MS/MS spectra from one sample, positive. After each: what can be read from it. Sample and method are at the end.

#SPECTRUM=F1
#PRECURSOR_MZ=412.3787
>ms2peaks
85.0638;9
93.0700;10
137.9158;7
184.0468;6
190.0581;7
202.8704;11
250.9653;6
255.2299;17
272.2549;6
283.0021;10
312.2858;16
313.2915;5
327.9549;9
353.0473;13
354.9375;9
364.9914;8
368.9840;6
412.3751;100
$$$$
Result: Best ion formula, uncertain: C25H50NO3+. RT = 274 s

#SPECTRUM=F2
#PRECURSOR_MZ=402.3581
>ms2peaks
283.2642;100 <C18H35O2+>
284.2620;16
402.3599;86 <C23H48NO4+ precursor>
$$$$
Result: Ion formula C23H48NO4+; adduct and structure open. A better scan would help confirm this. (p = 0.91). RT = 286 s

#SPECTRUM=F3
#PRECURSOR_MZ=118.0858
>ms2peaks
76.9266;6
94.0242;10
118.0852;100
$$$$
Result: Ion formula C5H12NO2+; adduct and structure open. A better scan would help confirm this. RT = 307 s

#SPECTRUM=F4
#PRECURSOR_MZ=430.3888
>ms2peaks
83.0612;4
84.0800;4 <C5H10N+>
95.0835;4
98.9734;5
130.8826;4
141.0621;5
196.8574;4
209.1474;4
211.1456;5
223.0961;5
251.1770;5
279.9786;5
311.2957;56 <C20H39O2+>
312.2983;15
359.0454;4
378.8866;5
420.1903;4
430.3906;100 <C25H52NO4+ precursor>
$$$$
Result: Best ion formula, uncertain: C25H52NO4+. (p = 0.83). RT = 322 s

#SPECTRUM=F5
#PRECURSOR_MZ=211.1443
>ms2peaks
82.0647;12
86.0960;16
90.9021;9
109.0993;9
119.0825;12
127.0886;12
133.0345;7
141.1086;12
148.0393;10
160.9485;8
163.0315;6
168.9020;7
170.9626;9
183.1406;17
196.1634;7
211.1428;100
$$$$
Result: Best ion formula, uncertain: C11H19N2O2+. RT = 327 s

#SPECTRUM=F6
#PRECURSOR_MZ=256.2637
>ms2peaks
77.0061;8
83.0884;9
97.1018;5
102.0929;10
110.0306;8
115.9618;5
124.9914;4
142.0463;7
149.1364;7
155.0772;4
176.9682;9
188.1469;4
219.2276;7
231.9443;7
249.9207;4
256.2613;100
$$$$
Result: Best ion formula, uncertain: C16H34NO+. A better scan would help confirm this. RT = 370 s

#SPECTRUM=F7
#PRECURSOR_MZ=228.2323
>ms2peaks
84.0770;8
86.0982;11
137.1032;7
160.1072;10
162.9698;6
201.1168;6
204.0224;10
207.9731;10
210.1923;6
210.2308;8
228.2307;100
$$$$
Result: Ion formula C14H30NO+; adduct and structure open. A better scan would help confirm this. RT = 375 s

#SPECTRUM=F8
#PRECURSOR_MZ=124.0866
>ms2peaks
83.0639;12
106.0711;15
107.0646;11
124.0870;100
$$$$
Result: Ion formula C6H10N3+; adduct and structure open. A better scan would help confirm this. RT = 394 s

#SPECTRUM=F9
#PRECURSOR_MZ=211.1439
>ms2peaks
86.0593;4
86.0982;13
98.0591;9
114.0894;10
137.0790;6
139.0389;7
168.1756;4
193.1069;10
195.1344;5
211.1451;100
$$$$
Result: C11H19N2O2+; most likely C11H18N2O2 as [M+H]+. No structure assigned. RT = 397 s

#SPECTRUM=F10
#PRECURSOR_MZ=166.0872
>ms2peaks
84.9571;15
107.0593;6
109.1006;12
120.0799;100
125.1102;12
148.0796;24
149.0584;6 <C9H9O2+ loss of NH3>
$$$$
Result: Best ion formula, uncertain: C9H12NO2+. A better scan would help confirm this. (p = 0.63). RT = 408 s.
Candidates, with the chance of each: Phenylalanine, NC(Cc1ccccc1)C(=O)O as [M+H]+, p=16%; Cinnamic acid, O=C(O)C=Cc1ccccc1 as [M+NH4]+, p=3%; not listed, p=81%

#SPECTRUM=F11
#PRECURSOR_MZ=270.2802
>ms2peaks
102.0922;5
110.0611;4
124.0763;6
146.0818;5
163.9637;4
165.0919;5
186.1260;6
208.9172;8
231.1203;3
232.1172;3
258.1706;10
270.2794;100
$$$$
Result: Ion formula C17H36NO+; adduct and structure open. A better scan would help confirm this. RT = 409 s

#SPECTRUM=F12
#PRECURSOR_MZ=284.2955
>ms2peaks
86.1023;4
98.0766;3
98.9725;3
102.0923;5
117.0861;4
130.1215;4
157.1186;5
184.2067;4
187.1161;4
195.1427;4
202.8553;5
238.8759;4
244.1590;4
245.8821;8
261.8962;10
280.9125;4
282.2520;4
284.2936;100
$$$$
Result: Best ion formula, uncertain: C18H38NO+. RT = 419 s

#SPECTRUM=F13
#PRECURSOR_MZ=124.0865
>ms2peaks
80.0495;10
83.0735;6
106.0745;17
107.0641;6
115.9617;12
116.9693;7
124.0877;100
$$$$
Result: Best ion formula, uncertain: C6H10N3+. RT = 426 s

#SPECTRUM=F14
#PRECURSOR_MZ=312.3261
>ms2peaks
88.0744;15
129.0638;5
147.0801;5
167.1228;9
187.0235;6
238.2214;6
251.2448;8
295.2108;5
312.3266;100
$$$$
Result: Best ion formula, uncertain: C20H42NO+. RT = 440 s

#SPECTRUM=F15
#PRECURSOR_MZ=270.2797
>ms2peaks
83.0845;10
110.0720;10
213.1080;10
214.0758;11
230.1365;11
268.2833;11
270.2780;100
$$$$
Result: Ion formula C17H36NO+; adduct and structure open. A better scan would help confirm this. RT = 442 s

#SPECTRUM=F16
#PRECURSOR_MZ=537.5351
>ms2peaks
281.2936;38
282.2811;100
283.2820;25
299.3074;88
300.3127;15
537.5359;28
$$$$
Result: Ion formula C34H69N2O2+; adduct and structure open. A better scan would help confirm this. RT = 448 s

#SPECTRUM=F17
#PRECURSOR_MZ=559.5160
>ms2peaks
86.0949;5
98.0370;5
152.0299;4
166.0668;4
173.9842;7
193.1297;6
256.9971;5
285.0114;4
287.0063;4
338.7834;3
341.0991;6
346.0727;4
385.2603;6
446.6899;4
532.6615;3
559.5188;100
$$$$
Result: Ion formula C34H68N2NaO2+; adduct and structure open. Another ion of the same compound would help confirm this. RT = 451 s

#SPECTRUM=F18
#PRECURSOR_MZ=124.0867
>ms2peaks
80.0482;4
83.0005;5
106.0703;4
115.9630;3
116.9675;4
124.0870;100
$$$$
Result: Best ion formula, uncertain: C6H10N3+. RT = 457 s

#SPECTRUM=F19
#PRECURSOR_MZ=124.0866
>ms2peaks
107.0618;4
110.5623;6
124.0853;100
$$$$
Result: Ion formula C6H10N3+; adduct and structure open. A better scan would help confirm this. RT = 460 s

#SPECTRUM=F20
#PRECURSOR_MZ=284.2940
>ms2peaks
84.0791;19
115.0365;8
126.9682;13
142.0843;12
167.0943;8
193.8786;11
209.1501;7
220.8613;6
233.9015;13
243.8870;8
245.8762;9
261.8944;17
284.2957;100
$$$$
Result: Ion formula C18H38NO+; adduct and structure open. RT = 461 s

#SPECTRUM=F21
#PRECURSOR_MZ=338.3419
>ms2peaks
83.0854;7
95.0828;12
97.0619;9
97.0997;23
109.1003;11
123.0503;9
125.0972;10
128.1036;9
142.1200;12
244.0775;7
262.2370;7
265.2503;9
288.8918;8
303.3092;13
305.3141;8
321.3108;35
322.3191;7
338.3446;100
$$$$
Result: By mass alone: 97.0997 C7H13+, 83.0854 C6H11+. RT = 466 s

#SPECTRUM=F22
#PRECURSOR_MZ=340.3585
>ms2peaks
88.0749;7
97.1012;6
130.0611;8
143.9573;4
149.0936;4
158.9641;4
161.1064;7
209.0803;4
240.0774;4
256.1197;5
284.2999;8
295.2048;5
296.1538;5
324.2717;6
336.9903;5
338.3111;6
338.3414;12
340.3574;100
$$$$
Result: Best ion formula, uncertain: C22H46NO+. A better scan would help confirm this. RT = 480 s

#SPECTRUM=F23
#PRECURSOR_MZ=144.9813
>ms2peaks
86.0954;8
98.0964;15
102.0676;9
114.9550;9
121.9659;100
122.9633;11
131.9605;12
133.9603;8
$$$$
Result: Best ion formula, uncertain: C2H7ClO3P+. A better scan would help confirm this. Much of the strong signal is not assigned to this ion. RT = 522 s

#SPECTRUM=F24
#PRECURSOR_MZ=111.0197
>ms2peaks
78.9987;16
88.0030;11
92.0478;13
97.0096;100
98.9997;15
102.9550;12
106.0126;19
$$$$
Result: Best ion formula, uncertain: C2H8O3P+. A better scan would help confirm this. Much of the strong signal is not assigned to this ion. RT = 524 s

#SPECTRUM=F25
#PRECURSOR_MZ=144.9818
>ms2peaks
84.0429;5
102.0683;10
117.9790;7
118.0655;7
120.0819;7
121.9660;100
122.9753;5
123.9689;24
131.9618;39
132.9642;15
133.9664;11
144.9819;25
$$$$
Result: Reads as inorganic or metal-containing ion. (p = 0.80). RT = 553 s

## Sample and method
Source given for the study: Homo sapiens
Instrument: maXis
Material: culture supernatant
Extract: SPE, 100% methanol elution
Method: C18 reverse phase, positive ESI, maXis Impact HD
Strain: Escherichia coli MS 198-1
Setting: aerobic
Medium: reinforced clostridial medium
Study: HMP cultures full set
Tags: bacteria, cultures, gut
